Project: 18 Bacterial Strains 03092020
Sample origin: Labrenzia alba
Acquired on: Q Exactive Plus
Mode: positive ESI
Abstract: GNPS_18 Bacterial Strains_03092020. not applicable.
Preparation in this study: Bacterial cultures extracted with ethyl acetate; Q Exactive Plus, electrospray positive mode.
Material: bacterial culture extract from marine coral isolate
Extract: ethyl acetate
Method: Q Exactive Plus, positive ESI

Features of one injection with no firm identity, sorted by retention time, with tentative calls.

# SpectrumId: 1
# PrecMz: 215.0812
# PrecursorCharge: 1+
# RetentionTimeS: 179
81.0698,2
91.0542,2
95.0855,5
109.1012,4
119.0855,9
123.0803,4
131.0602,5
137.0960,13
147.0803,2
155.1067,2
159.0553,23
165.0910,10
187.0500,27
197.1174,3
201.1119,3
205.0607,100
Best structure, with high confidence: nalidixic acid, CCn1cc(C(=O)O)c(=O)c2ccc(C)nc21 (C12H12N2O3, [M+H-H2O]+). Much of the strong signal is not assigned to this ion.

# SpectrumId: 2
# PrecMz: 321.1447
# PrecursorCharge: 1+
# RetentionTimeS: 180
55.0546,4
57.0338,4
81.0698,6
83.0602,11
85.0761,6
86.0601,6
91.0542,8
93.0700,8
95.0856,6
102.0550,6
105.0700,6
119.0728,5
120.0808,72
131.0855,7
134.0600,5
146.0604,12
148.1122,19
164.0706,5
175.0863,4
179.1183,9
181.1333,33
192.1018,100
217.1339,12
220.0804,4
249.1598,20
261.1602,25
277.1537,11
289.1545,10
Likely formula C16H20N2O5 ([M+H]+, ion C16H21N2O5+). Class: Carboxylic acids and derivatives. Confidence 0.77.
Peak formulas, by exact mass: 55.0546: C4H7+ | 57.0338: C3H5O+ | 81.0698: C6H9+ | 83.0602: C4H7N2+ | 85.0761: C4H9N2+ | 86.0601: C4H8NO+ | 91.0542: C7H7+ | 93.0700: C7H9+ | 95.0856: C7H11+ | 102.0550: C4H8NO2+ | 105.0700: C8H9+ | 120.0808: C8H10N+ | 131.0855: C10H11+ | 134.0600: C8H8NO+ | 146.0604: C9H8NO+ | 148.1122: C10H14N+ | 164.0706: C9H10NO2+ | 175.0863: C10H11N2O+ | 179.1183: C10H15N2O+ | 181.1333: C10H17N2O+ | 192.1018: C11H14NO2+ | 217.1339: C13H17N2O+ | 249.1598: C14H21N2O2+ loss of C2O3 | 277.1537: C15H21N2O3+ loss of CO2

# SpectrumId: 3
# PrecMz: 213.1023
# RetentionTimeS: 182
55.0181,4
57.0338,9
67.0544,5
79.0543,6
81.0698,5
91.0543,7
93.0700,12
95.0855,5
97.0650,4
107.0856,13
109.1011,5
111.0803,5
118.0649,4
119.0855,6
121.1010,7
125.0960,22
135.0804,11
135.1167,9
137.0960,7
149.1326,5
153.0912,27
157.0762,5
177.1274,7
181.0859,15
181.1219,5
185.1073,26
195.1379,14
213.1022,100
Ion formula probably C13H13N2O+. This ion alone may not settle the call.

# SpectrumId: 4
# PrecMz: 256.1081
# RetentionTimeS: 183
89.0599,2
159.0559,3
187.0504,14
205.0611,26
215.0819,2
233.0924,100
Ion formula C14H14N3O2+; adduct and structure open. This ion alone may not settle the call. Much of the strong signal is not assigned to this ion.

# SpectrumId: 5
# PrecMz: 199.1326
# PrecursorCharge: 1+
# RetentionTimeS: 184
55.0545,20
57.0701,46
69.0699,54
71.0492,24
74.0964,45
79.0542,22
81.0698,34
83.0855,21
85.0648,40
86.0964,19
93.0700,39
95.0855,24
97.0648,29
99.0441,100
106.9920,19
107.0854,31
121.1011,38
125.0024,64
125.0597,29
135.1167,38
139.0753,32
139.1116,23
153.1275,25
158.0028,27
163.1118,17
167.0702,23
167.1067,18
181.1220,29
Mass differences fit H2O to 181.1220, CH2O2 to 153.1275, C2H4O2 to 139.1116, CH2O2 + H2O to 135.1167. Low-mass fragments fit 153.1275 C10H17O+, 135.1167 C10H15+, 121.1011 C9H13+, 107.0854 C8H11+, 99.0441 C5H7O2+, 97.0648 C6H9O+, 95.0855 C7H11+, 93.0700 C7H9+, 85.0648 C5H9O+, 83.0855 C6H11+, 81.0698 C6H9+, 79.0542 C6H7+, 74.0964 C4H12N+, 71.0492 C4H7O+, 69.0699 C5H9+, 57.0701 C4H9+, 55.0545 C4H7+. No confident formula. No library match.

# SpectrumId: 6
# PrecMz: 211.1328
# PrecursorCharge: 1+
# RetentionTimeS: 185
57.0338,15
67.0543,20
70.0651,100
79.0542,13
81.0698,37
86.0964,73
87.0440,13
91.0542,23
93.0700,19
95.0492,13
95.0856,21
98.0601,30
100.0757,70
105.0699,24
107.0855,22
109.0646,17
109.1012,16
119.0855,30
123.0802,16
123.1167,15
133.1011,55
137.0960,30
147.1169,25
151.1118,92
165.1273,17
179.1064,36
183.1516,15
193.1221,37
Mass differences fit H2O to 193.1221, CH4O to 179.1064, C2H4O2 to 151.1118, CH2O2 + H2O to 147.1169. Low-mass fragments fit 151.1118 C10H15O+, 147.1169 C11H15+, 133.1011 C10H13+, 123.1167 C9H15+, 119.0855 C9H11+, 109.1012 C8H13+, 107.0855 C8H11+, 105.0699 C8H9+, 95.0856 C7H11+, 95.0492 C6H7O+, 93.0700 C7H9+, 91.0542 C7H7+, 87.0440 C4H7O2+, 86.0964 C5H12N+, 81.0698 C6H9+, 79.0542 C6H7+, 67.0543 C5H7+, 57.0338 C3H5O+. Often a marker: 91.0542 (benzyl or tropylium), 86.0964 (leucine or isoleucine immonium); isomers are possible. No confident formula. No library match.

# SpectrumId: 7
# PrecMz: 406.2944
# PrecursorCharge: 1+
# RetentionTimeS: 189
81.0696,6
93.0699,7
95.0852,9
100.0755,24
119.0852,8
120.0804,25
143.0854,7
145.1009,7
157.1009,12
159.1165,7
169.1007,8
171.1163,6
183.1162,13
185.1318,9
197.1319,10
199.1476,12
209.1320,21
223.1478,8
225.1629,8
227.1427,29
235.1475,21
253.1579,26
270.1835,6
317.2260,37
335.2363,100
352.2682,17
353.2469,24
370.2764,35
Likely formula C24H39NO4 ([M+H]+, ion C24H40NO4+). Class: Steroids and steroid derivatives. Confidence 0.84.
Possible structures for C24H39NO4 [M+H]+ (probability): CC(CCC(N)=O)C1CCC2C3C(=O)CC4CC(O)CCC4(C)C3CC(O)C12C (in silico) 15% | none of these 85%
Peak formulas, by exact mass: 81.0696: C6H9+ | 93.0699: C7H9+ | 95.0852: C7H11+ | 100.0755: C5H10NO+ | 119.0852: C9H11+ | 120.0804: C8H10N+ | 143.0854: C11H11+ | 145.1009: C11H13+ | 157.1009: C12H13+ | 159.1165: C12H15+ | 169.1007: C13H13+ | 171.1163: C13H15+ | 183.1162: C14H15+ | 185.1318: C14H17+ | 197.1319: C15H17+ | 199.1476: C15H19+ | 209.1320: C16H17+ | 223.1478: C17H19+ | 317.2260: C24H29+ loss of H11NO4 | 335.2363: C24H31O+ loss of H9NO3 | 353.2469: C24H33O2+ loss of 2 H2O + NH3

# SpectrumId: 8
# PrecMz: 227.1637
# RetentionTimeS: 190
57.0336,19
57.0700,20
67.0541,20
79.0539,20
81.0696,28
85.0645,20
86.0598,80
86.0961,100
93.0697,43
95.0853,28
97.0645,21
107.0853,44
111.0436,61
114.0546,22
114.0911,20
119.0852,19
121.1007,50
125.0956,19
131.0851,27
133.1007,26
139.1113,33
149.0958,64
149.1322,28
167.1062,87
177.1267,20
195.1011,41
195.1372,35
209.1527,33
Mass differences fit H2O to 209.1527, CH4O to 195.1372. Low-mass fragments fit 149.1322 C11H17+, 121.1007 C9H13+, 107.0853 C8H11+, 95.0853 C7H11+, 93.0697 C7H9+, 81.0696 C6H9+, 79.0539 C6H7+, 67.0541 C5H7+, 57.0700 C4H9+, 57.0336 C3H5O+. No confident formula. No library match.

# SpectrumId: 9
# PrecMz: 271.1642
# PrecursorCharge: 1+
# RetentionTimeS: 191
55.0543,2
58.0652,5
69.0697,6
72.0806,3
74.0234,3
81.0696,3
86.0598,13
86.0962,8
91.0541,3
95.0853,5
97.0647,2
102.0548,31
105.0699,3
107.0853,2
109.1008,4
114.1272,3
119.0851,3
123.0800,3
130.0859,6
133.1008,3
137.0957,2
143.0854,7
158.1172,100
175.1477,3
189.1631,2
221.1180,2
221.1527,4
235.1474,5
Low-mass fragments fit 102.0548 C4H8NO2+, 95.0853 C7H11+, 86.0962 C5H12N+, 86.0598 C4H8NO+, 69.0697 C5H9+. Tentative formulas, best first: C13H23N2O4+ 0.15. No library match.

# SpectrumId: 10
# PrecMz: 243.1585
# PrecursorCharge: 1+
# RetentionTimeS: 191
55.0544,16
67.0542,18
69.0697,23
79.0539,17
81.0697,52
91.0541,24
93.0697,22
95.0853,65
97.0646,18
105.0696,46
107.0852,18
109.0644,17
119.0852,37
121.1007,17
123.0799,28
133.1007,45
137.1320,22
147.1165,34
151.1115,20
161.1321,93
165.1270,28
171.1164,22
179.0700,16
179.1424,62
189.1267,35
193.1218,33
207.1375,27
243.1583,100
Likely formula C13H22O4 ([M+H]+, ion C13H23O4+). Class: Fatty Acyls. Confidence 0.93.
Peak formulas, by exact mass: 55.0544: C4H7+ | 67.0542: C5H7+ | 69.0697: C5H9+ | 79.0539: C6H7+ | 81.0697: C6H9+ | 91.0541: C7H7+ | 93.0697: C7H9+ | 95.0853: C7H11+ | 97.0646: C6H9O+ | 105.0696: C8H9+ | 107.0852: C8H11+ | 109.0644: C7H9O+ | 119.0852: C9H11+ | 121.1007: C9H13+ | 123.0799: C8H11O+ | 133.1007: C10H13+ | 137.1320: C10H17+ | 147.1165: C11H15+ loss of C2H8O4 | 151.1115: C10H15O+ loss of C3H8O3 | 161.1321: C12H17+ loss of CH6O4 | 165.1270: C11H17O+ loss of C2H6O3 | 171.1164: C13H15+ loss of H8O4 | 179.1424: C12H19O+ loss of CH2O2 + H2O | 189.1267: C13H17O+ loss of 3 H2O | 193.1218: C12H17O2+ loss of CH6O2 | 207.1375: C13H19O2+ loss of 2 H2O | 243.1583: C13H23O4+ (precursor)

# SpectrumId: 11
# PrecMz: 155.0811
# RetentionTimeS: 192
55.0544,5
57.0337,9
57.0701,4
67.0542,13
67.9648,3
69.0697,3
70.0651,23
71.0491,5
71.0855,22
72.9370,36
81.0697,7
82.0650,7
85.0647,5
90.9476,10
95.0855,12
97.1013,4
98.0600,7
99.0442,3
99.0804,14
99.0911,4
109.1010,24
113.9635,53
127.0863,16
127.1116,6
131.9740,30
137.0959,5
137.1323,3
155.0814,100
Ion formula C7H11N2O2+; adduct and structure open.

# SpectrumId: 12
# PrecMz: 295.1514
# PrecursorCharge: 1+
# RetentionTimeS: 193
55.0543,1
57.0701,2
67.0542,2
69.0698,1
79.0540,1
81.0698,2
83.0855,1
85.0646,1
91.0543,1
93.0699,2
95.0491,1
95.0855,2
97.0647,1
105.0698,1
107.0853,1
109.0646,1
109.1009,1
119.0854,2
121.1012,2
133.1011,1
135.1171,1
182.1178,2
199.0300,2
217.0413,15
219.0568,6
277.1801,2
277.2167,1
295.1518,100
Likely formula C14H24O5 ([M+Na]+, ion C14H24NaO5+).

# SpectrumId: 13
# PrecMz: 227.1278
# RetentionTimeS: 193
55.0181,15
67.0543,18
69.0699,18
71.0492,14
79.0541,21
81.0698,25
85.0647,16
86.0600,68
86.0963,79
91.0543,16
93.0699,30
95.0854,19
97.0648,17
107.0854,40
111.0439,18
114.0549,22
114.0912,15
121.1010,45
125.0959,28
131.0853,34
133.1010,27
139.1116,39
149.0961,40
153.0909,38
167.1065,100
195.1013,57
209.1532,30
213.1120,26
Mass differences fit CH4O to 195.1013, C2H4O2 to 167.1065, C5H8O4 to 95.0854, C6H10O4 to 81.0698. Low-mass fragments fit 149.0961 C10H13O+, 133.1010 C10H13+, 121.1010 C9H13+, 107.0854 C8H11+, 97.0648 C6H9O+, 95.0854 C7H11+, 93.0699 C7H9+, 91.0543 C7H7+, 86.0963 C5H12N+, 81.0698 C6H9+, 79.0541 C6H7+, 71.0492 C4H7O+, 69.0699 C5H9+, 67.0543 C5H7+, 55.0181 C3H3O+. Often a marker: 91.0543 (benzyl or tropylium), 86.0963 (leucine or isoleucine immonium); isomers are possible. No confident formula. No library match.

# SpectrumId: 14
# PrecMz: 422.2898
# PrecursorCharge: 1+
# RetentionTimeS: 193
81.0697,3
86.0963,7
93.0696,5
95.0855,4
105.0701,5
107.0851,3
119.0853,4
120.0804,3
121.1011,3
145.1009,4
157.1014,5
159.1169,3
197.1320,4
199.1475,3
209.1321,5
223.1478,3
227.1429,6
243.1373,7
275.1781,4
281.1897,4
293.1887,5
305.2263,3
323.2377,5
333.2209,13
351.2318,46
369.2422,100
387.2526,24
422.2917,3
Ion formula probably C24H40NO5+. Class: Steroids and steroid derivatives. Confidence 0.71.
Possible structures for C24H36O5 [M+NH4]+ (probability): 12alpha-hydroxy-3,7-diketocholanic acid, CC(CCC(=O)O)C1CCC2C3C(=O)CC4CC(=O)CCC4(C)C3CC(O)C12C 24% | CC(CCC(=O)O)C1CCC2C3CC(=O)C4CC(=O)CCC4(C)C3CC(O)C12C 4% | none of these 72%
Peak formulas, by exact mass: 93.0696: C7H9+ | 105.0701: C8H9+ | 145.1009: C11H13+ | 157.1014: C12H13+ | 209.1321: C16H17+ | 227.1429: C16H19O+ | 293.1887: C21H25O+ | 323.2377: C23H31O+ loss of CH9NO4 | 333.2209: C24H29O+ loss of H11NO4 | 351.2318: C24H31O2+ loss of H9NO3 | 369.2422: C24H33O3+ loss of 2 H2O + NH3 | 387.2526: C24H35O4+ loss of H2O + NH3 | 422.2917: C24H40NO5+ (precursor)

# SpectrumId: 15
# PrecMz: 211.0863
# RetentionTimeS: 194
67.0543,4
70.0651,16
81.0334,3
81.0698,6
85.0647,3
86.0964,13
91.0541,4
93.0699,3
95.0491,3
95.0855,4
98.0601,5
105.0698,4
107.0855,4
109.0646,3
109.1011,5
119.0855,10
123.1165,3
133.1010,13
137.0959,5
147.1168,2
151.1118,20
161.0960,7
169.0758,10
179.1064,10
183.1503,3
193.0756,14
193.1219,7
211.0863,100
Ion formula C13H11N2O+; adduct and structure open.

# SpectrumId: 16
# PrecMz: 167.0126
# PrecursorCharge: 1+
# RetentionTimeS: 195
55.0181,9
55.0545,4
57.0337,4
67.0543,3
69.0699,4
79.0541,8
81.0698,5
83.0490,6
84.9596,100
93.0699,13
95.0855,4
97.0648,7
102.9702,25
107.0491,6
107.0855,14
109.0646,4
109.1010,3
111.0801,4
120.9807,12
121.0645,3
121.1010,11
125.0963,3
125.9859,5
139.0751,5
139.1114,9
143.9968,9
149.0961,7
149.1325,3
Probably not a sample metabolite as such: calcium adduct ion, CaC5H7N2O2+. Confidence 0.54.

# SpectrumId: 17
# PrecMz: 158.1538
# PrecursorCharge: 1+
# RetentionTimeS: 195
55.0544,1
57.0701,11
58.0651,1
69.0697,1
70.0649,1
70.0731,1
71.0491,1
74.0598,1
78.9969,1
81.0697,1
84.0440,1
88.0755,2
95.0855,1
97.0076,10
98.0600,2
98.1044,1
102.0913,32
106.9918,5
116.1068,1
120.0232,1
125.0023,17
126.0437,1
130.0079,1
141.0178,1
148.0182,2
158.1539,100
Likely formula C9H19NO ([M+H]+, ion C9H20NO+). Confidence 0.81.
Peak formulas, by exact mass: 57.0701: C4H9+ | 88.0755: C4H10NO+ loss of C5H10 | 95.0855: C7H11+ loss of C2H9NO | 102.0913: C5H12NO+ loss of C4H8 | 158.1539: C9H20NO+ (precursor)

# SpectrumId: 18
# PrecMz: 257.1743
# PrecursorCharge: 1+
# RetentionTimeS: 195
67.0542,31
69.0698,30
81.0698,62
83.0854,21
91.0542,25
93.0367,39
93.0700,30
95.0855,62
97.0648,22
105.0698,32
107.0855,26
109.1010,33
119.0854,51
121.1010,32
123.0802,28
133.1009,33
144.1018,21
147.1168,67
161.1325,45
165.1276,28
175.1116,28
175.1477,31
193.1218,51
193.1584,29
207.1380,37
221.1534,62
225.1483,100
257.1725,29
Likely formula C14H24O4 ([M+H]+, ion C14H25O4+). Confidence 0.87.
Peak formulas, by exact mass: 67.0542: C5H7+ | 69.0698: C5H9+ | 81.0698: C6H9+ | 83.0854: C6H11+ | 91.0542: C7H7+ | 93.0700: C7H9+ | 95.0855: C7H11+ | 97.0648: C6H9O+ | 105.0698: C8H9+ | 107.0855: C8H11+ | 109.1010: C8H13+ | 119.0854: C9H11+ | 121.1010: C9H13+ | 123.0802: C8H11O+ | 133.1009: C10H13+ | 147.1168: C11H15+ | 161.1325: C12H17+ loss of C2H8O4 | 165.1276: C11H17O+ loss of C3H8O3 | 175.1116: C12H15O+ loss of C2H10O3 | 175.1477: C13H19+ loss of CH6O4 | 193.1218: C12H17O2+ loss of C2H8O2 | 193.1584: C13H21O+ loss of CH2O2 + H2O | 207.1380: C13H19O2+ loss of CH6O2 | 221.1534: C14H21O2+ loss of 2 H2O | 225.1483: C13H21O3+ loss of CH4O | 257.1725: C14H25O4+ (precursor)

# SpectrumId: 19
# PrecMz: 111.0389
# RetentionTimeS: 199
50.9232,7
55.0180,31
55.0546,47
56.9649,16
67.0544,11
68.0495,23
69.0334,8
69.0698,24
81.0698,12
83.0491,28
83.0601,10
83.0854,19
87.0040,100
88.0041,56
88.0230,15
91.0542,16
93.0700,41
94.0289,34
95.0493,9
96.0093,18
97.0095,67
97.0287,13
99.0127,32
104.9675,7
No confident formula. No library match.
